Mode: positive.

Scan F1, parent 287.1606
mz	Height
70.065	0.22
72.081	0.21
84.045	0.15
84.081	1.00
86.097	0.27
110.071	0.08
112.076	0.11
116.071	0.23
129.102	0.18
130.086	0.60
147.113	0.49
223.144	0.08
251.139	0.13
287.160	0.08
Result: Ion C13H23N2O5+, likely [M+H]+ of C13H22N2O5; structure open. Class: Carboxylic acids and derivatives. (p = 0.74). It comes off at 0.9 min.
Peaks:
  m/z 287.160 precursor
  m/z 251.139 C13H19N2O3+
  m/z 223.144 C12H19N2O2+
  m/z 147.113 C6H15N2O2+
  m/z 130.086 C6H12NO2+
  m/z 129.102 C6H13N2O+
  m/z 116.071 C5H10NO2+
  m/z 112.076 C6H10NO+
  m/z 86.097 C5H12N+
  m/z 84.081 C5H10N+
  m/z 84.045 C4H6NO+
  m/z 72.081 C4H10N+
  m/z 70.065 C4H8N+

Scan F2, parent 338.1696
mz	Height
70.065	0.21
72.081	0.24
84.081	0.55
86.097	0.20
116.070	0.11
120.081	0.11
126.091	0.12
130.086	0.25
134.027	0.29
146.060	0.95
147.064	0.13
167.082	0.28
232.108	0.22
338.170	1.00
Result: Best ion formula, uncertain: C16H24N3O5+. This scan alone may not settle the call. (p = 0.74). It comes off at 0.8 min.
Peaks:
  m/z 338.170 precursor
  m/z 232.108 C12H14N3O2+
  m/z 167.082 C8H11N2O2+
  m/z 146.060 C9H8NO+
  m/z 130.086 C6H12NO2+
  m/z 126.091 C7H12NO+
  m/z 120.081 C8H10N+
  m/z 116.070 C5H10NO2+
  m/z 86.097 C5H12N+
  m/z 84.081 C5H10N+
  m/z 72.081 C4H10N+
  m/z 70.065 C4H8N+

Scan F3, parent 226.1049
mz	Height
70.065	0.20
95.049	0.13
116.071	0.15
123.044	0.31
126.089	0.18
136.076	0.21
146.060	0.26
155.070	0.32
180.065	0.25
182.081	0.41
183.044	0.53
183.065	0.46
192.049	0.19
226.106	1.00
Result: Ion C9H17NNaO4+, likely [M+Na]+ of C9H17NO4; structure open. Another ion of the same compound would help confirm this. (p = 0.89). It comes off at 0.7 min.
Peaks:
  m/z 226.106 precursor
  m/z 155.070 C8H11O3+
  m/z 136.076 C8H10NO+
  m/z 126.089 C5H13NNaO+
  m/z 123.044 C7H7O2+
  m/z 116.071 C5H10NO2+
  m/z 95.049 C6H7O+
  m/z 70.065 C4H8N+

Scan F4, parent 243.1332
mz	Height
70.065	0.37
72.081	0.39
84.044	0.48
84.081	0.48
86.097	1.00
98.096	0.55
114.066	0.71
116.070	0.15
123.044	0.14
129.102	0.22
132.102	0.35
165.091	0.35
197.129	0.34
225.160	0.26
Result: Ion C11H19N2O4+, likely [M+H]+ of C11H18N2O4; structure open. (p = 0.75). It comes off at 0.7 min.
Peaks:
  m/z 197.129 C10H17N2O2+
  m/z 165.091 C10H13O2+
  m/z 132.102 C6H14NO2+
  m/z 129.102 C6H13N2O+
  m/z 123.044 C7H7O2+
  m/z 98.096 C6H12N+
  m/z 86.097 C5H12N+
  m/z 84.081 C5H10N+
  m/z 84.044 C4H6NO+
  m/z 72.081 C4H10N+
  m/z 70.065 C4H8N+

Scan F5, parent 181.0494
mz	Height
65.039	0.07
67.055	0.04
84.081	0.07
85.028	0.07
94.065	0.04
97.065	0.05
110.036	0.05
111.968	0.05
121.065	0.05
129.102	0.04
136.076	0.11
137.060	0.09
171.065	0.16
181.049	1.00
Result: Neutral losses: CO2 to 137.060. By mass alone: 85.028 C4H5O2+, 67.055 C5H7+, 65.039 C5H5+. It comes off at 0.7 min.

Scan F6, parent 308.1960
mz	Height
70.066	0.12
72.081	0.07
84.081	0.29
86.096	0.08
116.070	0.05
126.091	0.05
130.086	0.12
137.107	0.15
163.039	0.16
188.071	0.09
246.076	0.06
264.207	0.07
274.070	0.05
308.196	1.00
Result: Best ion formula, uncertain: C16H26N3O3+. This scan alone may not settle the call. (p = 0.74). It comes off at 0.9 min.
Peaks:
  m/z 308.196 precursor
  m/z 264.207 C15H26N3O+
  m/z 163.039 C9H7O3+
  m/z 137.107 C8H13N2+
  m/z 130.086 C6H12NO2+
  m/z 126.091 C7H12NO+
  m/z 116.070 C5H10NO2+
  m/z 86.096 C5H12N+
  m/z 84.081 C5H10N+
  m/z 72.081 C4H10N+
  m/z 70.066 C4H8N+

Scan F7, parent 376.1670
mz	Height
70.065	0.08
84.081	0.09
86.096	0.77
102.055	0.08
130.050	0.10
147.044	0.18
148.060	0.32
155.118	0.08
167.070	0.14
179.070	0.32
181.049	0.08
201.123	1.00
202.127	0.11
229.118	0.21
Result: By mass alone: 130.050 C5H8NO3+, 102.055 C4H8NO2+, 86.096 C5H12N+, 84.081 C5H10N+, 70.065 C4H8N+. Often a marker: 86.096 (leucine or isoleucine immonium); isomers are possible. It comes off at 0.7 min.

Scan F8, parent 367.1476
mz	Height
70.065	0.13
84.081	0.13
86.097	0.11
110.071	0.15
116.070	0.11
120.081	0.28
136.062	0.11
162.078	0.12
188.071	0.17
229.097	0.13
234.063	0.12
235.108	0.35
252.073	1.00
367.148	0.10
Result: Ion C17H23N2O7+, likely [M+H]+ of C17H22N2O7; structure open. (p = 0.76). It comes off at 0.9 min.
Peaks:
  m/z 367.148 precursor
  m/z 252.073 C11H12N2O5+•
  m/z 235.108 C12H15N2O3+
  m/z 234.063 C11H10N2O4+•
  m/z 229.097 C13H13N2O2+
  m/z 188.071 C11H10NO2+
  m/z 120.081 C8H10N+
  m/z 116.070 C5H10NO2+
  m/z 86.097 C5H12N+
  m/z 84.081 C5H10N+
  m/z 70.065 C4H8N+

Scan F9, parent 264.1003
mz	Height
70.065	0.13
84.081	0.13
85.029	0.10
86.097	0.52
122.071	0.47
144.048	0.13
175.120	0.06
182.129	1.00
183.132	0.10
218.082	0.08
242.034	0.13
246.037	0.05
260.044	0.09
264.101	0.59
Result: By mass alone: 122.071 C6H8N3+, 86.097 C5H12N+, 85.029 C4H5O2+, 84.081 C5H10N+, 70.065 C4H8N+. Often a marker: 86.097 (leucine or isoleucine immonium); isomers are possible. Tentative formulas, best first: C9H18N3O4S+ 0.10. It comes off at 0.7 min.

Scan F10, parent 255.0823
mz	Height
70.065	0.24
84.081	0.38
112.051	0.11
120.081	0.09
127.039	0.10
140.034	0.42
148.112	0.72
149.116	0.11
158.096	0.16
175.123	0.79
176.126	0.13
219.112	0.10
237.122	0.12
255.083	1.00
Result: By mass alone: 127.039 C6H7O3+. It comes off at 0.8 min.

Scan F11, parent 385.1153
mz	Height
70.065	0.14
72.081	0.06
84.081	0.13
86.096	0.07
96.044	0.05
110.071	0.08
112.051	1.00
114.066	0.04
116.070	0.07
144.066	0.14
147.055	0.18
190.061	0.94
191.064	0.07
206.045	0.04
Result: By mass alone: 144.066 C6H10NO3+, 116.070 C5H10NO2+, 86.096 C5H12N+, 84.081 C5H10N+, 72.081 C4H10N+, 70.065 C4H8N+. It comes off at 0.8 min.

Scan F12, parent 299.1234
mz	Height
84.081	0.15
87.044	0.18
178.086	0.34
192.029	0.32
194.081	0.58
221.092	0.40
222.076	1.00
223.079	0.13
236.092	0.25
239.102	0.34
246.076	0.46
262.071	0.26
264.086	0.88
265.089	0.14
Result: Best ion formula, uncertain: C13H19N2O6+. This scan alone may not settle the call. (p = 0.88). It comes off at 0.8 min.
Peaks:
  m/z 264.086 C13H14NO5+
  m/z 246.076 C13H12NO4+
  m/z 239.102 C11H15N2O4+
  m/z 236.092 C12H14NO4+
  m/z 222.076 C11H12NO4+
  m/z 221.092 C11H13N2O3+
  m/z 194.081 C10H12NO3+
  m/z 178.086 C10H12NO2+
  m/z 87.044 C4H7O2+
  m/z 84.081 C5H10N+

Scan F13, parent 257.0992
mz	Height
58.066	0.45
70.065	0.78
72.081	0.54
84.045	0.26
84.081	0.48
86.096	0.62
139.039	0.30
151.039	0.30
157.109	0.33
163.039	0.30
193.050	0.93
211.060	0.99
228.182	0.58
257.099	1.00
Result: By mass alone: 86.096 C5H12N+, 84.081 C5H10N+, 84.045 C4H6NO+. Often a marker: 86.096 (leucine or isoleucine immonium), 84.081 (lysine or pipecolate immonium), 84.045 (glutamate or glutamine fragment); isomers are possible. It comes off at 0.9 min.

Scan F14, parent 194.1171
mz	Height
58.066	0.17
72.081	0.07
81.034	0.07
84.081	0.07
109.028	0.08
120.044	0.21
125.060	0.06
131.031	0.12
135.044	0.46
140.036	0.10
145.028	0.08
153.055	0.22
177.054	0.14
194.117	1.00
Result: Ion C11H16NO2+, likely [M+H]+ of C11H15NO2; structure open. (p = 0.77). It comes off at 0.8 min.
Peaks:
  m/z 194.117 precursor
  m/z 135.044 C8H7O2+
  m/z 125.060 C7H9O2+
  m/z 120.044 C7H6NO+
  m/z 109.028 C6H5O2+
  m/z 84.081 C5H10N+
  m/z 81.034 C5H5O+
  m/z 72.081 C4H10N+
  m/z 58.066 C3H8N+

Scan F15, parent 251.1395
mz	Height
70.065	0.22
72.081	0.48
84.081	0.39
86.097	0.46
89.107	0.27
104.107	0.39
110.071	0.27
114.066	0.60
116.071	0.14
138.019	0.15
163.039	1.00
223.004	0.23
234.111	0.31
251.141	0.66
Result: By mass alone: 116.071 C5H10NO2+, 104.107 C5H14NO+, 89.107 C4H13N2+, 86.097 C5H12N+, 84.081 C5H10N+, 72.081 C4H10N+, 70.065 C4H8N+. Often a marker: 104.107 (choline), 86.097 (leucine or isoleucine immonium), 84.081 (lysine or pipecolate immonium); isomers are possible. It comes off at 0.7 min.

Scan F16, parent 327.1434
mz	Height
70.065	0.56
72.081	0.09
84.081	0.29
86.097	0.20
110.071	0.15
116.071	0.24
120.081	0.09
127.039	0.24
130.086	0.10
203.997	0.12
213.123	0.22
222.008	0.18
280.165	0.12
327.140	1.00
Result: By mass alone: 130.086 C6H12NO2+, 120.081 C8H10N+, 116.071 C5H10NO2+, 86.097 C5H12N+, 84.081 C5H10N+, 72.081 C4H10N+, 70.065 C4H8N+. Often a marker: 120.081 (phenylalanine immonium), 86.097 (leucine or isoleucine immonium), 84.081 (lysine or pipecolate immonium); isomers are possible. It comes off at 0.8 min.

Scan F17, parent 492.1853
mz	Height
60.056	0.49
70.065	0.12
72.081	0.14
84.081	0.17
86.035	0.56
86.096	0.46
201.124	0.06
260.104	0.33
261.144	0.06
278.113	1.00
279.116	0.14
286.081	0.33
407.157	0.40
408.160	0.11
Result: By mass alone: 86.096 C5H12N+, 84.081 C5H10N+, 72.081 C4H10N+, 70.065 C4H8N+. Often a marker: 86.096 (leucine or isoleucine immonium), 84.081 (lysine or pipecolate immonium); isomers are possible. It comes off at 0.8 min.

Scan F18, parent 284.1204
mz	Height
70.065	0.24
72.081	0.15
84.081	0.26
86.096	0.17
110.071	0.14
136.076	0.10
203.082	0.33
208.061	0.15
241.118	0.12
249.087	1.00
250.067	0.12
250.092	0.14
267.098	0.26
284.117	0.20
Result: By mass alone: 86.096 C5H12N+, 84.081 C5H10N+, 72.081 C4H10N+, 70.065 C4H8N+. Often a marker: 86.096 (leucine or isoleucine immonium), 84.081 (lysine or pipecolate immonium), 70.065 (proline immonium); isomers are possible. It comes off at 0.8 min.

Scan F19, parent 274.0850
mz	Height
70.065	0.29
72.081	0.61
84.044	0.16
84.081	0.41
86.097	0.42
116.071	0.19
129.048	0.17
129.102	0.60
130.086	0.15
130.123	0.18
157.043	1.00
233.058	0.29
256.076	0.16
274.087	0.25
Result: Best ion formula, uncertain: C18H12NO2+. This scan alone may not settle the call. It comes off at 0.9 min.

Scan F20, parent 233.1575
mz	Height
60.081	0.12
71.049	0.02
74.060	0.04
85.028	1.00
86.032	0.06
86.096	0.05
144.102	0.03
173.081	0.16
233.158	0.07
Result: Ion formula C11H22NO4+; adduct and structure open. Class: Fatty Acyls. The selected precursor is its M+1 isotope peak. (p = 0.98). It comes off at 0.8 min.

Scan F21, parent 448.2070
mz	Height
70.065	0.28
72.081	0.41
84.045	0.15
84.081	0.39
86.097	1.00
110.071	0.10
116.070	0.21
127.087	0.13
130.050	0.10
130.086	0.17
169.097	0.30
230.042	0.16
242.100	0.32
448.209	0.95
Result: By mass alone: 130.050 C5H8NO3+, 127.087 C6H11N2O+, 116.070 C5H10NO2+, 110.071 C5H8N3+, 86.097 C5H12N+, 84.081 C5H10N+, 84.045 C4H6NO+, 72.081 C4H10N+, 70.065 C4H8N+. Often a marker: 86.097 (leucine or isoleucine immonium), 84.081 (lysine or pipecolate immonium), 70.065 (proline immonium); isomers are possible. Tentative formulas, best first: C22H30N3O7+ 0.34. It comes off at 0.7 min.

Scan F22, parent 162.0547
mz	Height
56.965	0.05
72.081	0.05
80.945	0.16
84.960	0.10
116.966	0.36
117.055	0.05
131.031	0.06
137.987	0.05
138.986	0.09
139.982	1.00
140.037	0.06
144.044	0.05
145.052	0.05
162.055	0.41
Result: Ion formula C9H8NO2+; adduct and structure open. This scan alone may not settle the call. Much of the strong signal is not assigned to this ion. It comes off at 0.7 min.

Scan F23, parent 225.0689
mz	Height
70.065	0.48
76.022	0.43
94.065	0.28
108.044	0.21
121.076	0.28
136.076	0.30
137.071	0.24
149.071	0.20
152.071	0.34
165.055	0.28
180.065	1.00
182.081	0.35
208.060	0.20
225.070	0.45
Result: Ion C10H13N2O2S+, likely [M+H]+ of C10H12N2O2S; structure open. This scan alone may not settle the call. (p = 0.72). It comes off at 0.9 min.
Peaks:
  m/z 225.070 precursor
  m/z 152.071 C8H10NO2+
  m/z 149.071 C8H9N2O+
  m/z 137.071 C7H9N2O+
  m/z 136.076 C8H10NO+
  m/z 121.076 C7H9N2+
  m/z 108.044 C6H6NO+
  m/z 94.065 C6H8N+
  m/z 76.022 C2H6NS+
  m/z 70.065 C4H8N+

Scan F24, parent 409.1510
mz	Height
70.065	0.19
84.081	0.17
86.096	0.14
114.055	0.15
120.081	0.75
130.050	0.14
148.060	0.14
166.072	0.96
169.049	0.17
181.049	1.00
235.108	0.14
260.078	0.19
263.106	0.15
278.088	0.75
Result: By mass alone: 130.050 C5H8NO3+, 120.081 C8H10N+, 114.055 C5H8NO2+, 86.096 C5H12N+, 84.081 C5H10N+, 70.065 C4H8N+. Often a marker: 120.081 (phenylalanine immonium), 84.081 (lysine or pipecolate immonium), 70.065 (proline immonium); isomers are possible. It comes off at 0.8 min.

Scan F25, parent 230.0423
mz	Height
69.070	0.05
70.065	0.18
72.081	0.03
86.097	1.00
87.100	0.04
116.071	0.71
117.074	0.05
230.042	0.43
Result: Ion formula C10H9NNaO4+; adduct and structure open. Another ion of the same compound would help confirm this. Much of the strong signal is not assigned to this ion. It comes off at 0.8 min.

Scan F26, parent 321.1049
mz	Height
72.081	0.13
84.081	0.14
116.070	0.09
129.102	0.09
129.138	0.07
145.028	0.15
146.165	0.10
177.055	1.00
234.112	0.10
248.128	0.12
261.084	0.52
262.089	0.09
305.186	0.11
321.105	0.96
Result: Best ion formula, uncertain: C13H18N2NaO6+. Another ion of the same compound would help confirm this. (p = 0.86). It comes off at 0.9 min.
Peaks:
  m/z 321.105 precursor
  m/z 261.084 C11H14N2NaO4+
  m/z 234.112 C13H16NO3+
  m/z 177.055 C10H9O3+
  m/z 145.028 C9H5O2+
  m/z 129.102 C6H13N2O+
  m/z 116.070 C5H10NO2+
  m/z 84.081 C5H10N+
  m/z 72.081 C4H10N+

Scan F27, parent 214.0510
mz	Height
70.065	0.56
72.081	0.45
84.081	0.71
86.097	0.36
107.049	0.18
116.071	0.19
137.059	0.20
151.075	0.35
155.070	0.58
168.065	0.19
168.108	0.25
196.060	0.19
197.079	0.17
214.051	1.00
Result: [M+Na]+ of C7H13NO3S; best candidate, uncertain: 3-(2-acetamidoethylsulfanyl)propanoic acid, CC(=O)NCCSCCC(=O)O. Another ion of the same compound would help confirm this. (p = 0.64). It comes off at 0.8 min.
Peaks:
  m/z 214.051 precursor
  m/z 116.071 C5H10NO2+
  m/z 107.049 C7H7O+
  m/z 86.097 C5H12N+
  m/z 84.081 C5H10N+
  m/z 72.081 C4H10N+
  m/z 70.065 C4H8N+

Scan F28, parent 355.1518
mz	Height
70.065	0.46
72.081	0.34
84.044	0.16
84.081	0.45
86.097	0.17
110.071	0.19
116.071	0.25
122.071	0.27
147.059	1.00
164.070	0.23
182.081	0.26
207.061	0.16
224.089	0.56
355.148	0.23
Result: Best ion formula, uncertain: C16H23N2O7+. This scan alone may not settle the call. (p = 0.64). It comes off at 0.7 min.
Peaks:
  m/z 355.148 precursor
  m/z 207.061 C6H11N2O6+
  m/z 182.081 C9H12NO3+
  m/z 164.070 C9H10NO2+
  m/z 116.071 C5H10NO2+
  m/z 86.097 C5H12N+
  m/z 84.081 C5H10N+
  m/z 84.044 C4H6NO+
  m/z 72.081 C4H10N+
  m/z 70.065 C4H8N+

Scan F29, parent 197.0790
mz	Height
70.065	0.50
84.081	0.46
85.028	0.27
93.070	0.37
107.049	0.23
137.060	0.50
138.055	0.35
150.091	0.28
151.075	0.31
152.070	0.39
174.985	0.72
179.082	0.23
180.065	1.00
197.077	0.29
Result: By mass alone: 93.070 C7H9+, 85.028 C4H5O2+. It comes off at 0.8 min.

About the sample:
Organism: Mus musculus
Instrument: Q Exactive
Study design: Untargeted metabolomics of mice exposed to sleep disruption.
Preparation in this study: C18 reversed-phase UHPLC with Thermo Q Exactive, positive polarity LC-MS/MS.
Strain: C57BL/6N
Method: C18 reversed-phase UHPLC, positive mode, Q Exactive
Treatment: sleep disruption (group not specified)
Project: ONR MouseStudy
Repository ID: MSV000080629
